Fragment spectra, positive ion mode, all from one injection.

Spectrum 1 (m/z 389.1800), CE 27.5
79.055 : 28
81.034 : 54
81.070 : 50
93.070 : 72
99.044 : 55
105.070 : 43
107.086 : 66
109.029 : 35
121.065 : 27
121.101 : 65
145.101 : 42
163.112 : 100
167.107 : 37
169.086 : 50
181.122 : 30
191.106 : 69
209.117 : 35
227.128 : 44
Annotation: Mass differences fit C6H10O5 to 227.128, C6H12O6 to 209.117. By mass alone: 163.112 C11H15O+, 145.101 C11H13+, 121.101 C9H13+, 121.065 C8H9O+, 109.029 C6H5O2+, 107.086 C8H11+, 105.070 C8H9+, 99.044 C5H7O2+, 93.070 C7H9+, 81.070 C6H9+, 81.034 C5H5O+.

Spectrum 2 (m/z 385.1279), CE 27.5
207.080 : 4 <C15H11O+>
219.080 : 5 <C16H11O+>
235.075 : 7 <C16H11O2+>
237.092 : 4 <C16H13O2+>
249.091 : 4 <C17H13O2+>
251.070 : 5 <C16H11O3+>
263.070 : 4 <C17H11O3+>
264.079 : 4 <C17H12O3+•>
265.086 : 6 <C17H13O3+>
267.102 : 4 <C17H15O3+>
279.102 : 5 <C18H15O3+>
281.080 : 4
295.096 : 5
307.096 : 25 <C19H15O4+ loss of C2H6O3>
323.091 : 7
325.107 : 4 <C19H17O5+ loss of C2H4O2>
355.117 : 4
385.128 : 100 <precursor>
Annotation: C21H21O7+; most likely C21H20O7 as [M+H]+. No structure assigned. Estimated probability 0.87.
Structure candidates for C21H20O7 [M+H]+, most likely first: 11% COc1cc(-c2c3c(cc4c2OCO4)CC2COC(=O)C2C3)cc(OC)c1O; 11% COc1cc2c(c(OC)c1O)-c1cc3c(cc1CC1COC(=O)C1C2)OCO3; 78% none of these

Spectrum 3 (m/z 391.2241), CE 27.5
55.019 : 31 <C3H3O+>
55.055 : 35 <C4H7+>
67.055 : 43 <C5H7+>
69.071 : 47 <C5H9+>
79.055 : 27 <C6H7+>
81.071 : 53 <C6H9+>
83.086 : 36 <C6H11+>
93.070 : 34 <C7H9+>
95.086 : 37 <C7H11+>
97.065 : 32 <C6H9O+>
98.985 : 82 <H4O4P+>
105.070 : 21 <C8H9+>
107.086 : 24 <C8H11+>
121.101 : 28 <C9H13+>
135.117 : 24 <C10H15+>
149.023 : 27 <C8H5O3+>
155.010 : 100 <C3H8O5P+>
237.221 : 33 <C16H29O+>
Annotation: Tentative composition C19H36O6P+. Estimated probability 0.56.

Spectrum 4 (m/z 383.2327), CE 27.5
67.055 : 14 <C5H7+>
79.055 : 10 <C6H7+>
81.070 : 17 <C6H9+>
91.055 : 12 <C7H7+>
93.070 : 14 <C7H9+>
98.060 : 10 <C5H8NO+>
105.070 : 9 <C8H9+>
118.065 : 33 <C8H8N+>
130.065 : 13 <C9H8N+>
133.101 : 9 <C10H13+>
144.081 : 22 <C10H10N+>
146.060 : 88 <C9H8NO+>
152.143 : 81 <C10H18N+>
188.070 : 67 <C11H10NO2+>
196.170 : 46 <C12H22NO+>
254.175 : 13 <C14H24NO3+>
339.207 : 44 <C21H27N2O2+ loss of C2H4O>
383.233 : 100 <precursor>
Annotation: C23H31N2O3+; most likely C23H30N2O3 as [M+H]+. No structure assigned. Estimated probability 0.89.

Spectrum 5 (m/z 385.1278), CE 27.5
165.070 : 3 <C13H9+>
179.085 : 4 <C14H11+>
219.080 : 4
235.075 : 9 <C16H11O2+>
236.083 : 4 <C16H12O2+•>
247.075 : 4 <C17H11O2+>
251.071 : 4 <C16H11O3+>
253.086 : 4 <C16H13O3+>
264.078 : 4 <C17H12O3+•>
265.087 : 6 <C17H13O3+>
279.102 : 7 <C18H15O3+>
281.080 : 4
307.096 : 27 <C19H15O4+ loss of C2H6O3>
323.090 : 6
325.107 : 4
339.123 : 4 <C20H19O5+ loss of CH2O2>
355.117 : 4
385.128 : 100 <precursor>
Annotation: C21H21O7+; most likely C21H20O7 as [M+H]+. No structure assigned. Estimated probability 0.86.
Structure candidates for C21H20O7 [M+H]+, most likely first: 11% COc1cc(-c2c3c(cc4c2OCO4)CC2COC(=O)C2C3)cc(OC)c1O; 11% COc1cc2c(c(OC)c1O)-c1cc3c(cc1CC1COC(=O)C1C2)OCO3; 78% none of these

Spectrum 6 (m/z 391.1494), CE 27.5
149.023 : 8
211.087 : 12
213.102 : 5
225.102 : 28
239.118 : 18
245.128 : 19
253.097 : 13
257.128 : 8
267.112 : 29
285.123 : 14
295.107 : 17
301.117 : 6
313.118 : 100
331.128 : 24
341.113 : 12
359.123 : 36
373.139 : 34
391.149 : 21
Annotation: C19H23N2O7+; most likely C19H22N2O7 as [M+H]+. No structure assigned.

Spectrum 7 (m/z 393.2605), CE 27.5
57.071 : 7 <C4H9+>
58.074 : 2
67.055 : 3 <C5H7+>
79.055 : 2 <C6H7+>
81.070 : 2 <C6H9+>
83.086 : 1 <C6H11+>
91.055 : 2 <C7H7+>
93.070 : 2 <C7H9+>
95.086 : 2 <C7H11+>
105.070 : 2 <C8H9+>
119.085 : 1 <C9H11+>
131.085 : 1 <C10H11+>
145.101 : 1 <C11H13+>
308.195 : 1
309.200 : 4
370.196 : 2
375.249 : 4
393.261 : 100 <precursor>
Annotation: Tentative composition C21H38NaO5+. Estimated probability 0.68.

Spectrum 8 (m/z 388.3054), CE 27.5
55.055 : 39 <C4H7+>
67.055 : 70 <C5H7+>
69.070 : 26 <C5H9+>
71.050 : 24 <C4H7O+>
79.055 : 46 <C6H7+>
81.070 : 100 <C6H9+>
91.055 : 57 <C7H7+>
93.070 : 44 <C7H9+>
95.086 : 29 <C7H11+>
105.070 : 55 <C8H9+>
107.086 : 48 <C8H11+>
109.065 : 33 <C7H9O+>
109.101 : 28 <C8H13+>
117.070 : 32 <C9H9+>
119.086 : 39 <C9H11+>
131.086 : 31 <C10H11+>
159.117 : 27 <C12H15+>
173.117 : 26 <C9H17O3+>
Annotation: C21H42NO5+; most likely C21H38O5 as [M+NH4]+. No structure assigned. Estimated probability 0.86.

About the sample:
Source given for the study: Passiflora edulis
Acquired on: Q Exactive
Dataset: Reference metabolome of Passiflora edulis, several tissues, redundant spectra removed
